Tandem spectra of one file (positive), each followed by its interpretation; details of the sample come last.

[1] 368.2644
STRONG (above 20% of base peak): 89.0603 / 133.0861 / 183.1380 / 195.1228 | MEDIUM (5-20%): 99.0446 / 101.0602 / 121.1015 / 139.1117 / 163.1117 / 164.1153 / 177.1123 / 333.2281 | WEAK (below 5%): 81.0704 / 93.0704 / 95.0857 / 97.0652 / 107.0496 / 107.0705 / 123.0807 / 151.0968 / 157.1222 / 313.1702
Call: Best ion formula, uncertain: C17H38NO7+. Confidence 0.67. tR 412 s.
Peak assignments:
  333.2281 = C17H33O6+ (loss of H2O + NH3)
  195.1228 = C8H19O5+
  183.1380 = C11H19O2+
  177.1123 = C8H17O4+
  163.1117 = C11H15O+
  157.1222 = C9H17O2+
  139.1117 = C9H15O+
  133.0861 = C6H13O3+
  123.0807 = C8H11O+
  121.1015 = C9H13+
  107.0705 = C4H11O3+
  107.0496 = C7H7O+
  101.0602 = C5H9O2+
  99.0446 = C5H7O2+
  89.0603 = C4H9O2+

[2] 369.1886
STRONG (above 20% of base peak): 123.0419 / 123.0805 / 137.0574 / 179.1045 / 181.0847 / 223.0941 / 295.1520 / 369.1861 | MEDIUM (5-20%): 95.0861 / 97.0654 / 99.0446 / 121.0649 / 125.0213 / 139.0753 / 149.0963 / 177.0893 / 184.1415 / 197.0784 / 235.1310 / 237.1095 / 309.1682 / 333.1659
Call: Mass differences fit C2H4O2 to 309.1682. Low-mass fragments fit 149.0963 C10H13O+, 123.0805 C8H11O+, 121.0649 C8H9O+, 99.0446 C5H7O2+, 97.0654 C6H9O+, 95.0861 C7H11+. Ranked ion formulas (unconfirmed): C17H30NaO7+ (score 0.22, explains 82%). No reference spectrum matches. tR 413 s.

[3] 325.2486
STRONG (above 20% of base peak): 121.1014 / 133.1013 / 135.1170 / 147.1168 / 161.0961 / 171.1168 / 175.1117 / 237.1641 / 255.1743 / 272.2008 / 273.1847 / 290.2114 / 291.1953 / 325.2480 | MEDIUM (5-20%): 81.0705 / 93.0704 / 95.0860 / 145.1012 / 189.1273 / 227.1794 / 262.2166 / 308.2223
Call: Best ion formula, uncertain: C18H33N2O3+. This spectrum alone may not be enough to confirm it. Confidence 0.61. tR 417 s.
Peak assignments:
  325.2480 = C18H33N2O3+ precursor
  308.2223 = C18H30NO3+ (loss of NH3)
  290.2114 = C18H28NO2+ (loss of H2O + NH3)
  272.2008 = C18H26NO+ (loss of 2 H2O + NH3)
  262.2166 = C17H28NO+ (loss of CH5NO2)
  227.1794 = C17H23+ (loss of CH10N2O3)
  175.1117 = C12H15O+
  171.1168 = C13H15+
  161.0961 = C11H13O+
  147.1168 = C11H15+
  145.1012 = C11H13+
  135.1170 = C10H15+
  133.1013 = C10H13+
  121.1014 = C9H13+
  95.0860 = C7H11+
  93.0704 = C7H9+
  81.0705 = C6H9+

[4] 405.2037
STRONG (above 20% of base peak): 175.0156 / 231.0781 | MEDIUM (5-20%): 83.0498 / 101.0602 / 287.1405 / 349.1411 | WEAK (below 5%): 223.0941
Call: Ranked ion formulas (unconfirmed): C19H34O7P+ (score 0.61, explains 88%); C24H30NaO4+ (score 0.23, explains 94%). Top candidate: [M+H]+ of C19H33O7P. Assuming C19H34O7P+: peaks explained: 349.1411 C15H26O7P+, 287.1405 C14H24O4P+, 231.0781 C10H16O4P+, 175.0156 C6H8O4P+, 101.0602 C5H9O2+, 83.0498 C5H7O+. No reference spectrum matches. tR 418 s.

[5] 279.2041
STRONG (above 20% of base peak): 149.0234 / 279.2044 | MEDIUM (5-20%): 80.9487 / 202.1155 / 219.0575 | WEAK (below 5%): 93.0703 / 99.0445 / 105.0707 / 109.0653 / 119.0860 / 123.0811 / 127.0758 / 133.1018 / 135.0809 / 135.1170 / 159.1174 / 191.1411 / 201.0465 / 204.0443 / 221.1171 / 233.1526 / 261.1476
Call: Ion formula C14H28N2NaO2+; adduct and structure open. Another ion of the same compound would help confirm this. tR 418 s.

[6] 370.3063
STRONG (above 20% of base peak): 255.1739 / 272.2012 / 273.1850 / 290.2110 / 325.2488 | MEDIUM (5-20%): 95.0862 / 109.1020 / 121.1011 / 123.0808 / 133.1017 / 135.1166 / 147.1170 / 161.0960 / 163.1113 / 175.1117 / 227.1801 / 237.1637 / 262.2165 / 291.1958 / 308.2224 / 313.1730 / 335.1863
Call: Mass differences fit C2H7N to 325.2488. Low-mass fragments fit 147.1170 C11H15+, 133.1017 C10H13+, 123.0808 C8H11O+, 121.1011 C9H13+, 95.0862 C7H11+. Formula: undetermined. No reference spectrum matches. tR 418 s.

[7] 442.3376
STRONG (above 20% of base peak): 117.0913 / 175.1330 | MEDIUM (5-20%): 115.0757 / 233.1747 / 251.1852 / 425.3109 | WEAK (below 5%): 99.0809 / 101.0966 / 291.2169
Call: [M+NH4]+ of C21H44O8, probably PPG (7), CC(O)COC(C)COC(C)COC(C)COC(C)COC(C)COC(C)CO. Likely class: Organooxygen compounds. Confidence 0.76. tR 419 s.
Structure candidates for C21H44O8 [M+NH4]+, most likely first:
  PPG (7), CC(O)COC(C)COC(C)COC(C)COC(C)COC(C)COC(C)CO 0.76
  CC(O)COCC(C)OCC(C)OCC(C)OCC(C)OCC(C)OCC(C)O 0.04
  none of these 0.20
Peak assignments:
  425.3109 = C21H45O8+ (loss of NH3)
  251.1852 = C12H27O5+
  233.1747 = C12H25O4+
  175.1330 = C9H19O3+
  117.0913 = C6H13O2+
  115.0757 = C6H11O2+

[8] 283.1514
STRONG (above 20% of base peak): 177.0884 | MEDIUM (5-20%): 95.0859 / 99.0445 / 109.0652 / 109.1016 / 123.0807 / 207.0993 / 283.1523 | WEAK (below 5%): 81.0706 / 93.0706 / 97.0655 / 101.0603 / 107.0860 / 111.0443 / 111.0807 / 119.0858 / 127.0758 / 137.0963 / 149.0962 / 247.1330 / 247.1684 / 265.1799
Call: Best ion formula, uncertain: C13H24NaO5+. This spectrum alone may not be enough to confirm it. Confidence 0.61. tR 421 s.
Peak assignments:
  283.1523 = C13H24NaO5+ precursor
  207.0993 = C10H16NaO3+ (loss of C3H8O2)
  177.0884 = C9H14NaO2+
  137.0963 = C9H13O+
  123.0807 = C8H11O+
  119.0858 = C9H11+
  111.0443 = C6H7O2+
  109.1016 = C8H13+
  109.0652 = C7H9O+
  107.0860 = C8H11+
  99.0445 = C5H7O2+
  97.0655 = C6H9O+
  95.0859 = C7H11+

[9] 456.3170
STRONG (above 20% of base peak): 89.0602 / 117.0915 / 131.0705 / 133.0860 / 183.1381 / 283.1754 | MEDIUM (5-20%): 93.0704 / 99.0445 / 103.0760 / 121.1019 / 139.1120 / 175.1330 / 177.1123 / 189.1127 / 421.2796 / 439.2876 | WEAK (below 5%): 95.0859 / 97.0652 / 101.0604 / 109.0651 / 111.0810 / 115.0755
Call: C21H46NO9+; most likely C21H42O9 as [M+NH4]+. No structure assigned. Likely class: Fatty Acyls. Confidence 0.90. tR 425 s.
Peak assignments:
  421.2796 = C21H41O8+ (loss of H2O + NH3)
  283.1754 = C12H27O7+
  189.1127 = C9H17O4+
  183.1381 = C11H19O2+
  177.1123 = C8H17O4+
  175.1330 = C9H19O3+
  139.1120 = C9H15O+
  133.0860 = C6H13O3+
  131.0705 = C6H11O3+
  121.1019 = C9H13+
  117.0915 = C6H13O2+
  115.0755 = C6H11O2+
  103.0760 = C5H11O2+
  99.0445 = C5H7O2+
  95.0859 = C7H11+
  93.0704 = C7H9+
  89.0602 = C4H9O2+

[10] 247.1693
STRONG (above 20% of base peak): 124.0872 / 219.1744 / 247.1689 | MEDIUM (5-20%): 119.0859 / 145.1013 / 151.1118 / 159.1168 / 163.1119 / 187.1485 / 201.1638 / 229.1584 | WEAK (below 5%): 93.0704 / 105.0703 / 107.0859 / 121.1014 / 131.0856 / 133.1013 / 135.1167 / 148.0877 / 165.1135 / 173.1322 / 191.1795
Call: Ion formula C16H23O2+; adduct and structure open. tR 427 s.

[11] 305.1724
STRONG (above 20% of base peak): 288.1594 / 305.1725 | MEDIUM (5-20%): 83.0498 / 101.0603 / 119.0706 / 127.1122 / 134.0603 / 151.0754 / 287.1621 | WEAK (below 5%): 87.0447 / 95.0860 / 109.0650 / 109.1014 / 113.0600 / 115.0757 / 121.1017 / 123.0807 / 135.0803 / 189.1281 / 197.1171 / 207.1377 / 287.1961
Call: C16H26NaO4+; most likely C16H26O4 as [M+Na]+. No structure assigned. Another ion of the same compound would help confirm this. Confidence 0.88. tR 427 s.
Peak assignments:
  305.1725 = C16H26NaO4+ precursor
  287.1621 = C16H24NaO3+ (loss of H2O)
  207.1377 = C13H19O2+ (loss of C3H7NaO2)
  197.1171 = C11H17O3+
  189.1281 = C13H17O+
  151.0754 = C9H11O2+
  135.0803 = C9H11O+
  127.1122 = C8H15O+
  123.0807 = C8H11O+
  121.1017 = C9H13+
  119.0706 = C5H11O3+
  115.0757 = C6H11O2+
  113.0600 = C6H9O2+
  109.1014 = C8H13+
  109.0650 = C7H9O+
  101.0603 = C5H9O2+
  95.0860 = C7H11+
  87.0447 = C4H7O2+
  83.0498 = C5H7O+

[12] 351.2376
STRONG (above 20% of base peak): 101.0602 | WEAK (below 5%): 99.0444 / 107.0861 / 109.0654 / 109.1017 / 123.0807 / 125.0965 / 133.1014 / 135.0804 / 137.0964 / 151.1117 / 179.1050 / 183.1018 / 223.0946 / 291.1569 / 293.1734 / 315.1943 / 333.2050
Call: Best ion formula, uncertain: C17H35O7+. This spectrum alone may not be enough to confirm it. Confidence 0.71. tR 427 s.
Peak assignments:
  123.0807 = C8H11O+
  101.0602 = C5H9O2+

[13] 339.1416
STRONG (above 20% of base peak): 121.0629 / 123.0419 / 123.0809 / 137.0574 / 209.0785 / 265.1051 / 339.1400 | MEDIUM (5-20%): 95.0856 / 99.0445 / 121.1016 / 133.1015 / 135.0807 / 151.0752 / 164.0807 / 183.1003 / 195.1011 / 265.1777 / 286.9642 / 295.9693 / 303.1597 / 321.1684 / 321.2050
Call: C15H24NaO7+; most likely C15H24O7 as [M+Na]+. No structure assigned. Confidence 0.84. tR 431 s.
Peak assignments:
  339.1400 = C15H24NaO7+ precursor
  265.1051 = C12H18NaO5+ (loss of C3H6O2)
  209.0785 = C9H14NaO4+
  195.1011 = C11H15O3+
  183.1003 = C8H16NaO3+
  151.0752 = C9H11O2+
  137.0574 = C6H10NaO2+
  135.0807 = C9H11O+
  133.1015 = C10H13+
  123.0809 = C8H11O+
  123.0419 = C5H8NaO2+
  121.1016 = C9H13+
  121.0629 = C6H10NaO+
  99.0445 = C5H7O2+
  95.0856 = C7H11+

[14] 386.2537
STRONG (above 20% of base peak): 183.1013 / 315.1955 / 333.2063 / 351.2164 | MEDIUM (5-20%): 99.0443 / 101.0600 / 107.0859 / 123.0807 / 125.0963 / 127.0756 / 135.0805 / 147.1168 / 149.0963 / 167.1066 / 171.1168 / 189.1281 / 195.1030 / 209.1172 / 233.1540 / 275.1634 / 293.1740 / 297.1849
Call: Best ion formula, uncertain: C20H36NO6+. Confidence 0.85. tR 432 s.
Peak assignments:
  351.2164 = C20H31O5+ (loss of H2O + NH3)
  333.2063 = C20H29O4+ (loss of 2 H2O + NH3)
  315.1955 = C20H27O3+ (loss of H9NO3)
  297.1849 = C20H25O2+ (loss of H11NO4)
  209.1172 = C12H17O3+
  195.1030 = C11H15O3+
  189.1281 = C13H17O+
  183.1013 = C10H15O3+
  171.1168 = C13H15+
  167.1066 = C10H15O2+
  149.0963 = C10H13O+
  147.1168 = C11H15+
  135.0805 = C9H11O+
  127.0756 = C7H11O2+
  125.0963 = C8H13O+
  123.0807 = C8H11O+
  107.0859 = C8H11+
  101.0600 = C5H9O2+
  99.0443 = C5H7O2+

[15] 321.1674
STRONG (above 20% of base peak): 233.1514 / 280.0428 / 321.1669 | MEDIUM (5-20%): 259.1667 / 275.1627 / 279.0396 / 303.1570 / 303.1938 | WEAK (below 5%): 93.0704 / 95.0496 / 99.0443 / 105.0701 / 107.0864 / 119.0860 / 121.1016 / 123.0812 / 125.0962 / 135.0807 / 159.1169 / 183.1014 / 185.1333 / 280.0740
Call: Best ion formula, uncertain: C16H26NaO5+. This spectrum alone may not be enough to confirm it. tR 433 s.

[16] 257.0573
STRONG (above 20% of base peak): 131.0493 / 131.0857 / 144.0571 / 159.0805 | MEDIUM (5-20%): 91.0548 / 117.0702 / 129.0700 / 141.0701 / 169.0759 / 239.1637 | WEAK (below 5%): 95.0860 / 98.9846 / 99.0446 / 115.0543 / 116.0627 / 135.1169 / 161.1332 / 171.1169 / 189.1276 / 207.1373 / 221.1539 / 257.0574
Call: Best ion formula, uncertain: C11H14O5P+. Confidence 0.61. tR 433 s.
Peak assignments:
  257.0574 = C11H14O5P+ precursor
  159.0805 = C11H11O+ (loss of H3PO4)
  144.0571 = C10H8O+•
  141.0701 = C11H9+
  131.0857 = C10H11+
  131.0493 = C9H7O+
  129.0700 = C10H9+
  117.0702 = C9H9+
  115.0543 = C9H7+
  91.0548 = C7H7+

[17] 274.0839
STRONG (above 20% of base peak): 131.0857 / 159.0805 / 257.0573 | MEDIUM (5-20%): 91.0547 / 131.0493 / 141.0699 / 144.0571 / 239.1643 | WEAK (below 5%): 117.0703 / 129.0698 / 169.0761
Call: Best ion formula, uncertain: C11H17NO5P+. Confidence 0.63. tR 433 s.
Peak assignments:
  257.0573 = C11H14O5P+ (loss of NH3)
  141.0699 = C11H9+
  131.0857 = C10H11+
  131.0493 = C9H7O+
  117.0703 = C9H9+
  91.0547 = C7H7+

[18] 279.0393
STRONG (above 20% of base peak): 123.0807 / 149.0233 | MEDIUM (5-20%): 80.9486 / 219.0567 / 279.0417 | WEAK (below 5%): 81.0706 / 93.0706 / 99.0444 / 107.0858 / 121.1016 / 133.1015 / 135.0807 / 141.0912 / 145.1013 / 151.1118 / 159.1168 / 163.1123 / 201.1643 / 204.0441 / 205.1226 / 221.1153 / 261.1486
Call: Low-mass fragments fit 149.0233 C8H5O3+. Possible markers: 149.0233 (phthalate). Formula: undetermined. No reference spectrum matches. tR 434 s.

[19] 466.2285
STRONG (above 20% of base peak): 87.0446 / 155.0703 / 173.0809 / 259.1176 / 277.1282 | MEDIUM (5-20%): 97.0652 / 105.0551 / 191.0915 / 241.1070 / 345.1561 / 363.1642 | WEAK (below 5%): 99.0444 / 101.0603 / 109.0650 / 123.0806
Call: [M+NH4]+ of C20H32O11, probably CC(O)CC(=O)OC(C)CC(=O)OC(C)CC(=O)OC(C)CC(=O)OC(C)CC(=O)O. Likely class: Carboxylic acids and derivatives. Confidence 0.73. tR 434 s.
Structure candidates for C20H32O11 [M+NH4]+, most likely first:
  CC(O)CC(=O)OC(C)CC(=O)OC(C)CC(=O)OC(C)CC(=O)OC(C)CC(=O)O 0.73
  none of these 0.27
Peak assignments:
  345.1561 = C16H25O8+
  277.1282 = C12H21O7+
  259.1176 = C12H19O6+
  241.1070 = C12H17O5+
  191.0915 = C8H15O5+
  173.0809 = C8H13O4+
  155.0703 = C8H11O3+
  105.0551 = C4H9O3+
  99.0444 = C5H7O2+
  97.0652 = C6H9O+
  87.0446 = C4H7O2+

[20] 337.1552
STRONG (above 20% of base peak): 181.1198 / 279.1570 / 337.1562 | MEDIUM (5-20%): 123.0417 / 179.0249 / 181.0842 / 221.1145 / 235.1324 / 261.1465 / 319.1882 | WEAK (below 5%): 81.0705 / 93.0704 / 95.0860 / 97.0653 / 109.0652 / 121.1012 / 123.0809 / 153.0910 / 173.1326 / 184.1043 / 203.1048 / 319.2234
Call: Best ion formula, uncertain: C15H26N2NaO3S+. Another ion of the same compound would help confirm this. Confidence 0.63. tR 434 s.
Peak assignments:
  337.1562 = C15H26N2NaO3S+ precursor
  261.1465 = C14H22NaO3+ (loss of CH4N2S)
  221.1145 = C11H18NaO3+
  203.1048 = C11H16NaO2+
  181.1198 = C9H18NaO2+
  181.0842 = C8H14NaO3+
  173.1326 = C13H17+
  153.0910 = C9H13O2+
  123.0809 = C8H11O+
  123.0417 = C5H8NaO2+
  121.1012 = C9H13+
  109.0652 = C7H9O+
  97.0653 = C6H9O+
  95.0860 = C7H11+
  93.0704 = C7H9+
  81.0705 = C6H9+

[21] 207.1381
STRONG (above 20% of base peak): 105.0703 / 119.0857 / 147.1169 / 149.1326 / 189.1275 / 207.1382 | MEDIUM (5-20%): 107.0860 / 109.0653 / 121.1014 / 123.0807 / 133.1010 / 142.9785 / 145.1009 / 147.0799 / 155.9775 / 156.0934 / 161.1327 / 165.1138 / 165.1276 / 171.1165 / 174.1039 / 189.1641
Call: C13H19O2+; most likely C13H18O2 as [M+H]+. No structure assigned. Confidence 0.74. tR 436 s.
Structure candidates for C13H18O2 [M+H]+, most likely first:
  CC1=CCC2(O1)C(C)=CC(=O)CC2(C)C 0.05
  4-Oxo-b-ionone, CC(=O)C=CC1=C(C)C(=O)CCC1(C)C 0.05
  3,5,5-trimethyl-4-[(E)-3-oxobut-1-enyl]cyclohex-2-en-1-one, CC(=O)C=CC1C(C)=CC(=O)CC1(C)C 0.05
  C=C1C=CCC(C)(C)C1(O)C=CC(C)=O 0.03
  none of these 0.82
Peak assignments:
  207.1382 = C13H19O2+ precursor
  189.1275 = C13H17O+ (loss of H2O)
  174.1039 = C12H14O+•
  171.1165 = C13H15+ (loss of 2 H2O)
  165.1276 = C11H17O+ (loss of C2H2O)
  161.1327 = C12H17+ (loss of CH2O2)
  156.0934 = C12H12+•
  149.1326 = C11H17+ (loss of C2H2O2)
  147.1169 = C11H15+ (loss of C2H4O2)
  147.0799 = C10H11O+ (loss of C3H8O)
  145.1009 = C11H13+ (loss of C2H6O2)
  133.1010 = C10H13+ (loss of C3H6O2)
  123.0807 = C8H11O+ (loss of C5H8O)
  121.1014 = C9H13+ (loss of C4H6O2)
  119.0857 = C9H11+ (loss of C4H8O2)
  109.0653 = C7H9O+ (loss of C6H10O)
  107.0860 = C8H11+
  105.0703 = C8H9+

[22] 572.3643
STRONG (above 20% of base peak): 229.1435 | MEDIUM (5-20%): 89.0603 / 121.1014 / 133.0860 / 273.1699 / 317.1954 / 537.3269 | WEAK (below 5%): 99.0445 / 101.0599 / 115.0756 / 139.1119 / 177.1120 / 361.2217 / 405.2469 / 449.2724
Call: Tentatively O=C(CCCCCCCCC(=O)OCCOCCOCCOCCO)OCCOCCOCCOCCO (C26H50O12, [M+NH4]+). Confidence 0.66. tR 436 s.
Structure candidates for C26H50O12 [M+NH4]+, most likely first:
  O=C(CCCCCCCCC(=O)OCCOCCOCCOCCO)OCCOCCOCCOCCO 0.66
  none of these 0.34
Peak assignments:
  537.3269 = C26H49O11+ (loss of H2O + NH3)
  273.1699 = C14H25O5+
  229.1435 = C12H21O4+
  133.0860 = C6H13O3+
  121.1014 = C9H13+
  89.0603 = C4H9O2+

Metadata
Species: Pseudo-nitzschia delicatissima
Mass spectrometer: Q Exactive
Method: Q Exactive, positive mode, top5 DDA
Material: cell extract
Extract: 20% methanol
Data set: Pseudonitzschia Cell Extracts 191228
